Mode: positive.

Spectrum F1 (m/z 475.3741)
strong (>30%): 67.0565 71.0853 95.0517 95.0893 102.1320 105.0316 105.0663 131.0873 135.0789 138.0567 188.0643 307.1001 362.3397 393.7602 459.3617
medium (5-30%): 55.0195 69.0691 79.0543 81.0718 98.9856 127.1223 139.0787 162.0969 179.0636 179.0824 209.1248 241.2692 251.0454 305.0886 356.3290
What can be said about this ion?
Small ions: 127.1223 C7H15N2+, 79.0543 C6H7+, 71.0853 C5H11+, 69.0691 C5H9+. Observed at 4.5 min.

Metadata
Study organism: Marine sponges, algae and tunicates
Preparation in this study: Ethanol extracts partitioned with n-BuOH, analysed by UPLC-QTOF-MS/MS (Agilent 6545); pure compounds run as authentic standards.
Study design: The study prioritised one sponge extract containing a new alkaloid family.
Material: marine sponge n-BuOH extract
Extract: n-BuOH partition of EtOH extract
Method: UPLC-QTOF MS/MS, Agilent 6545
Dataset: Marine Specimens Lab
